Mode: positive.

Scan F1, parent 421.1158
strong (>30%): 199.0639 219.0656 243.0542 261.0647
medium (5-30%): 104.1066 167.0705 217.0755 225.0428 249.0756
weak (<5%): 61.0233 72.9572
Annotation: By mass alone: 104.1066 C5H14NO+. Formula candidates: C20H22ClN2O6+ (score 0.28, explains 92%). RT 2.1 min.

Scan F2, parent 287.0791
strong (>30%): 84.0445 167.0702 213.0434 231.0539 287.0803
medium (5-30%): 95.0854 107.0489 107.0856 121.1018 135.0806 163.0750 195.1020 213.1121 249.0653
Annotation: By mass alone: 135.0806 C9H11O+, 121.1018 C9H13+, 107.0856 C8H11+, 95.0854 C7H11+, 84.0445 C4H6NO+. Formula candidates: C11H16N2O5P+ (score 0.23, explains 76%); C12H16ClN2O4+ (score 0.11, explains 76%). RT 2.7 min.

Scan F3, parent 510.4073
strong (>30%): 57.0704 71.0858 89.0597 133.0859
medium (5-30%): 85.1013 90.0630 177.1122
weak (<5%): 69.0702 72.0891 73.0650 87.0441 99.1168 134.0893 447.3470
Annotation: Ion C27H57O8+, likely [M+H]+ of C27H56O8; structure open. Class: Organooxygen compounds. What was isolated is the M+1 isotope of that ion. RT 7.1 min.

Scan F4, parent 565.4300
strong (>30%): 215.1281 [C11H19O4+]
medium (5-30%): 57.0704 [C4H9+] 71.0859 [C5H11+] 89.0598 [C4H9O2+] 97.1012 [C7H13+] 125.0960 [C8H13O+] 216.1312 259.1530 [C13H23O5+] 283.2629 [C18H35O2+] 347.2072
weak (<5%): 85.1012 [C6H13+] 133.0861 [C6H13O3+] 303.1801 348.2126
Annotation: Tentative composition C30H61O9+. RT 8.2 min.
Candidates, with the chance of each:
0.26 Polidocanol, CCCCCCCCCCCCOCCOCCOCCOCCOCCOCCOCCOCCOCCO as [M+H-H2O]+
0.06 CCCCCCCCCCCCCCCC(=O)OCCOCCOCCOCCOCCOCCOCCO as [M+H]+
0.68 not listed

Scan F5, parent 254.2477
strong (>30%): 69.0702 [C5H9+] 81.0701 [C6H9+] 83.0856 [C6H11+] 97.1012 [C7H13+] 135.1171 [C10H15+] 219.2111 [C16H27+ (loss of H2O + NH3)] 254.2480 [C16H32NO+ precursor]
medium (5-30%): 55.0547 [C4H7+] 57.0704 [C4H9+] 95.0855 [C7H11+] 109.1013 [C8H13+] 111.0804 [C7H11O+] 111.1170 [C8H15+] 237.2210 [C16H29O+ (loss of NH3)]
Annotation: Ion C16H32NO+, likely [M+H]+ of C16H31NO; structure open. Class: Fatty Acyls. RT 9.1 min.

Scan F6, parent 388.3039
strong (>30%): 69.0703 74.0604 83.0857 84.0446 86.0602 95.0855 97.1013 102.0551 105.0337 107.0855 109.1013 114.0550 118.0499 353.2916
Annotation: Formula candidates: C21H42NO5+ (score 0.84, explains 100%). Top candidate: [M+H]+ of C21H41NO5. Under C21H42NO5+: main product ions: 118.0499 C4H8NO3+, 114.0550 C5H8NO2+, 109.1013 C8H13+, 107.0855 C8H11+, 105.0337 C7H5O+, 102.0551 C4H8NO2+, 97.1013 C7H13+, 95.0855 C7H11+, 86.0602 C4H8NO+, 84.0446 C4H6NO+, 83.0857 C6H11+, 74.0604 C3H8NO+, 69.0703 C5H9+. RT 6.4 min.

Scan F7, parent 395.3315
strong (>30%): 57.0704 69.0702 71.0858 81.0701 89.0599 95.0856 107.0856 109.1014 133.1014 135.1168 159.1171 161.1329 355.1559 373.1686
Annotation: By mass alone: 161.1329 C12H17+, 159.1171 C12H15+, 135.1168 C10H15+, 133.1014 C10H13+, 109.1014 C8H13+, 107.0856 C8H11+, 95.0856 C7H11+, 89.0599 C4H9O2+, 81.0701 C6H9+, 71.0858 C5H11+, 69.0702 C5H9+, 57.0704 C4H9+. RT 6.3 min.

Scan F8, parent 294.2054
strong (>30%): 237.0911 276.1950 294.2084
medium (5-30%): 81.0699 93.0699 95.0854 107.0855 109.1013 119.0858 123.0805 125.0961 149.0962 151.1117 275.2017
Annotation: Precursor loses H2O to 276.1950. By mass alone: 151.1117 C10H15O+, 149.0962 C10H13O+, 125.0961 C8H13O+, 123.0805 C8H11O+, 119.0858 C9H11+, 109.1013 C8H13+, 107.0855 C8H11+, 95.0854 C7H11+, 93.0699 C7H9+, 81.0699 C6H9+. RT 3.7 min.

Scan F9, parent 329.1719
strong (>30%): 329.1724 [C18H26NaO4+ precursor]
medium (5-30%): 57.0703 [C4H9+] 67.0547 [C5H7+] 69.0704 [C5H9+] 71.0860 [C5H11+] 81.0702 [C6H9+] 83.0857 [C6H11+] 95.0855 [C7H11+] 123.1167 [C9H15+]
weak (<5%): 93.0700 [C7H9+] 111.0808 [C7H11O+] 117.0699 [C9H9+] 121.1011 [C9H13+] 127.1114 [C8H15O+]
Annotation: Tentative composition C18H26NaO4+. RT 6.0 min.

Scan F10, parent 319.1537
strong (>30%): 319.1553 [C18H23O5+ precursor]
medium (5-30%): 55.0548 [C4H7+] 67.0545 [C5H7+] 81.0701 [C6H9+] 93.0700 [C7H9+] 95.0856 [C7H11+] 97.1011 [C7H13+] 105.0334 [C7H5O+] 109.1012 [C8H13+] 119.0851 [C9H11+] 133.1012 [C10H13+] 135.1166 [C10H15+] 149.0237 [C8H5O3+] 301.2152
Annotation: Tentative composition C18H23O5+. This scan alone may not settle the call. RT 6.1 min.

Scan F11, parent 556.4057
strong (>30%): 59.0496 [C3H7O+] 115.0755 [C6H11O2+]
medium (5-30%): 55.0547 [C4H7+] 57.0339 [C3H5O+] 81.0699 [C6H9+] 93.0700 [C7H9+] 95.0857 [C7H11+] 97.0648 [C6H9O+] 97.1012 [C7H13+] 104.1069 107.0857 [C8H11+] 117.0913 [C6H13O2+] 125.0964 [C8H13O+] 189.1122 [C9H17O4+]
Annotation: Ion C27H58NO10+, likely [M+NH4]+ of C27H54O10; structure open. Class: Organooxygen compounds. This scan alone may not settle the call. RT 5.1 min.
Candidates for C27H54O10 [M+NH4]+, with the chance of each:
0.10 CC(O)COC(C)COC(C)COC(C)COC(C)COC(C)COC(C)COC(C)COCC1CO1 (in silico)
0.03 CC(CO)OCC(C)OCC(C)OCC(C)OCC(C)OCC(C)OCC(C)OCC(C)OCC1CO1 (in silico)
0.87 not listed

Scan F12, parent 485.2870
strong (>30%): 81.0701 [C6H9+] 95.0857 [C7H11+] 105.0336 [C7H5O+] 149.0604 [C9H9O2+] 467.2748 485.2890 [C27H42NaO6+ precursor]
medium (5-30%): 83.0859 [C6H11+] 93.0700 [C7H9+] 97.1014 [C7H13+] 107.0857 [C8H11+] 109.1014 [C8H13+] 121.1013 [C9H13+] 125.0961 [C8H13O+] 439.2852
Annotation: Tentative composition C27H42NaO6+. RT 5.8 min.

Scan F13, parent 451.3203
strong (>30%): 57.0705 [C4H9+] 69.0703 [C5H9+] 71.0859 [C5H11+] 81.0701 [C6H9+] 85.1013 [C6H13+] 89.0598 95.0858 [C7H11+] 103.0392 [C4H7O3+] 109.1010 [C8H13+] 133.0863 135.1167 [C10H15+] 191.1798 [C14H23+] 207.1231 451.3248
Annotation: Tentative composition C28H44NaO3+. Another ion of the same compound would help confirm this. RT 7.5 min.

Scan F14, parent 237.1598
strong (>30%): 219.1503
medium (5-30%): 81.0702 [C6H9+] 93.0699 [C7H9+] 95.0493 [C6H7O+] 95.0856 [C7H11+] 105.0338 [C7H5O+] 107.0855 [C8H11+] 109.0651 [C7H9O+] 135.0808 [C9H11O+] 139.0757 [C8H11O2+ (loss of C5H10N2)] 165.0788 [C9H11NO2+•] 166.0871 [C9H12NO2+ (loss of C4H9N)] 177.1271 [C12H17O+ (loss of CH4N2O)] 191.1560
Annotation: The ion is C13H21N2O2+. RT 4.2 min.

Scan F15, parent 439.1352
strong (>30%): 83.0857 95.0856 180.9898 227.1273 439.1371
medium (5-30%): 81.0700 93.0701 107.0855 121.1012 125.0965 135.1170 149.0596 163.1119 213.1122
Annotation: By mass alone: 163.1119 C11H15O+, 135.1170 C10H15+, 125.0965 C8H13O+, 121.1012 C9H13+, 107.0855 C8H11+, 95.0856 C7H11+, 93.0701 C7H9+, 83.0857 C6H11+, 81.0700 C6H9+. Formula candidates: C17H28O11P+ (score 0.40, explains 100%); C22H24NaO8+ (score 0.16, explains 100%). RT 5.8 min.

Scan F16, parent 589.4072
strong (>30%): 95.0857 [C7H11+] 173.0965 [C12H13O+] 269.1898 [C19H25O+] 409.3472 [C29H45O+]
medium (5-30%): 69.0703 [C5H9+] 71.0859 [C5H11+] 81.0701 [C6H9+] 89.0599 97.1014 [C7H13+] 107.0857 [C8H11+] 109.1013 [C8H13+] 123.1173 [C9H15+] 410.3497 531.3917
Annotation: Ion C35H57O7+, likely [M+H]+ of C35H56O7; structure open. This scan alone may not settle the call. RT 7.5 min.
Candidates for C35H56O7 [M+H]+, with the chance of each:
0.29 CCC(C=CC(C)C1CCC2C3C(=O)C=C4CC(OC5OC(CO)C(O)C(O)C5O)CCC4(C)C3CCC12C)C(C)C
0.03 COC12CC=C3C(=CCC4(C)C3CCC4C(C)C=CC(C)C(C)C)C1(C)CCC(OC1OC(CO)C(O)C(O)C1O)C2
0.68 not listed

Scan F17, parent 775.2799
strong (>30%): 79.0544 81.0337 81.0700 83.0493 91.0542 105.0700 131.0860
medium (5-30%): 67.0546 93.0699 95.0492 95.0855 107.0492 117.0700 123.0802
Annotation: By mass alone: 131.0860 C10H11+, 117.0700 C9H9+, 107.0492 C7H7O+, 105.0700 C8H9+, 95.0855 C7H11+, 95.0492 C6H7O+, 93.0699 C7H9+, 91.0542 C7H7+, 83.0493 C5H7O+, 81.0700 C6H9+, 81.0337 C5H5O+, 79.0544 C6H7+, 67.0546 C5H7+. RT 4.1 min.

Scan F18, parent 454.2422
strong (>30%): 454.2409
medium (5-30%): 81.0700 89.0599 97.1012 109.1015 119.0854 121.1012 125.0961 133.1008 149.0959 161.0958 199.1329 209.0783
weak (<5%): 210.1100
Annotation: By mass alone: 149.0959 C10H13O+, 133.1008 C10H13+, 125.0961 C8H13O+, 121.1012 C9H13+, 119.0854 C9H11+, 109.1015 C8H13+, 97.1012 C7H13+, 89.0599 C4H9O2+, 81.0700 C6H9+. RT 4.2 min.

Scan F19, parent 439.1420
strong (>30%): 439.1430 [C15H28NaO13+ precursor]
medium (5-30%): 203.0529 [C6H12NaO6+] 252.9956 277.0891 [C9H18NaO8+] 289.0067
weak (<5%): 186.9700 195.9812 201.9799 204.0558 205.0565 219.0179 238.9311 268.0004 298.0130
Annotation: Tentative composition C15H28NaO13+. RT 0.3 min.

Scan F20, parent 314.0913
strong (>30%): 97.0285 [C5H5O2+] 124.0396 [C6H6NO2+] 136.0619 [C5H6N5+]
medium (5-30%): 143.0160 [C6H7O2S+] 164.0566 [C6H6N5O+] 182.0926 [C8H12N3O2+] 296.0806 [C11H14N5O3S+ (loss of H2O)] 314.0894 [C11H16N5O4S+ precursor]
weak (<5%): 122.9057 174.9914 178.0714 217.0381 234.9910 296.1131
Annotation: [M+H]+ of C11H15N5O4S; best candidate, uncertain: 5'-Deoxy-5'-(methylsulfinyl)adenosine, C[S+]([O-])CC1OC(n2cnc3c(N)ncnc32)C(O)C1O. Class: 5'-deoxyribonucleosides. RT 0.4 min.
Candidates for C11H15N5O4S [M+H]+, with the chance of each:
0.69 5'-Deoxy-5'-(methylsulfinyl)adenosine, C[S+]([O-])CC1OC(n2cnc3c(N)ncnc32)C(O)C1O
0.31 not listed

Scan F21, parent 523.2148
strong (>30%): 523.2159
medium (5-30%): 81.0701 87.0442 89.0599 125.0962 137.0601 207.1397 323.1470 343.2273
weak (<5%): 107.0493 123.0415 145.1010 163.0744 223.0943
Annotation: By mass alone: 145.1010 C11H13+, 137.0601 C8H9O2+, 125.0962 C8H13O+, 107.0493 C7H7O+, 89.0599 C4H9O2+, 87.0442 C4H7O2+, 81.0701 C6H9+. Formula candidates: C24H36NaO11+ (score 0.24, explains 90%). RT 3.8 min.

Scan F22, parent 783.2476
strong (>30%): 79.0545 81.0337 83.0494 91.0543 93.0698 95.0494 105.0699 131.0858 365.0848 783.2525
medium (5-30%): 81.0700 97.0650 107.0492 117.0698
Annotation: By mass alone: 131.0858 C10H11+, 117.0698 C9H9+, 107.0492 C7H7O+, 105.0699 C8H9+, 97.0650 C6H9O+, 95.0494 C6H7O+, 93.0698 C7H9+, 91.0543 C7H7+, 83.0494 C5H7O+, 81.0700 C6H9+, 81.0337 C5H5O+, 79.0545 C6H7+. RT 3.7 min.

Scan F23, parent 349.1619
strong (>30%): 165.0900 293.1354 [C14H22NaO5+ (loss of C3H4O)]
medium (5-30%): 71.0496 [C4H7O+] 95.0858 [C7H11+] 109.0652 [C7H9O+] 111.0808 [C7H11O+] 115.1434 125.0965 [C8H13O+] 146.8531 149.0964 [C10H13O+] 153.0916 [C9H13O2+] 185.8101 251.1255 [C12H20NaO4+ (loss of C5H6O2)] 333.1692
Annotation: Tentative composition C17H26NaO6+. Another ion of the same compound would help confirm this. RT 2.7 min.

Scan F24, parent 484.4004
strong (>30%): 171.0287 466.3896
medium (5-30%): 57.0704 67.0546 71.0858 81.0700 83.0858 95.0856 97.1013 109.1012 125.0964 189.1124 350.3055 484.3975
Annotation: Precursor loses H2O to 466.3896. By mass alone: 125.0964 C8H13O+, 109.1012 C8H13+, 97.1013 C7H13+, 95.0856 C7H11+, 83.0858 C6H11+, 81.0700 C6H9+, 71.0858 C5H11+, 67.0546 C5H7+, 57.0704 C4H9+. RT 8.7 min.

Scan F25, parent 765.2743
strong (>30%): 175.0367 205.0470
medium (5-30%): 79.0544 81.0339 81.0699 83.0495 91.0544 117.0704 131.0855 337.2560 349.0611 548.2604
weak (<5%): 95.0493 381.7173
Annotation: By mass alone: 131.0855 C10H11+, 117.0704 C9H9+, 91.0544 C7H7+, 83.0495 C5H7O+, 81.0699 C6H9+, 81.0339 C5H5O+, 79.0544 C6H7+. RT 3.2 min.

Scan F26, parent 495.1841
strong (>30%): 495.1847 [C22H32NaO11+ precursor]
medium (5-30%): 95.0850 [C7H11+] 137.0593 [C8H9O2+] 167.0696 [C9H11O3+] 181.0494 [C9H9O4+] 433.1854 [C21H30NaO8+ (loss of CH2O3)]
Annotation: Ion C22H32NaO11+, likely [M+Na]+ of C22H32O11; structure open. This scan alone may not settle the call. RT 3.1 min.
Candidates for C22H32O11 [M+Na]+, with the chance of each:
0.15 CC(CCc1ccc(O)cc1)OC1OC(COC(=O)CC(C)(O)CC(=O)O)C(O)C(O)C1O
0.85 not listed

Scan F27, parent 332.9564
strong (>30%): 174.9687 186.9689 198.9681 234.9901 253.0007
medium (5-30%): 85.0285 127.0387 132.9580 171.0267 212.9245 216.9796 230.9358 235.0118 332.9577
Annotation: Precursor loses SO3 to 253.0007. By mass alone: 85.0285 C4H5O2+. RT 0.3 min.

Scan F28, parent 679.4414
strong (>30%): 59.0496 [C3H7O+] 87.0441 [C4H7O2+] 679.4399 [C36H64NaO10+ precursor]
medium (5-30%): 57.0340 [C3H5O+] 71.0858 [C5H11+] 83.0856 [C6H11+] 89.0598 117.0911 [C6H13O2+] 125.0963 [C8H13O+] 197.0787 [C8H14NaO4+] 211.0937 [C9H16NaO4+] 423.1960 491.3354 505.3518
Annotation: Tentative composition C36H64NaO10+. RT 8.8 min.

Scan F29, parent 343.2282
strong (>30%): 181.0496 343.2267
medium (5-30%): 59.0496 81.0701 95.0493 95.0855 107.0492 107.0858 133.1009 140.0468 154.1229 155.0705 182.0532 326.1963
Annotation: By mass alone: 155.0705 C8H11O3+, 133.1009 C10H13+, 107.0858 C8H11+, 107.0492 C7H7O+, 95.0855 C7H11+, 95.0493 C6H7O+, 81.0701 C6H9+, 59.0496 C3H7O+. RT 3.8 min.

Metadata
MS platform: Q Exactive
Run details: method: C18 RP-UHPLC Q Exactive positive; run type: blank
Study: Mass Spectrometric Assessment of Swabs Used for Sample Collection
Keywords: Swab, metabolomics, GNPS, feces
Accession: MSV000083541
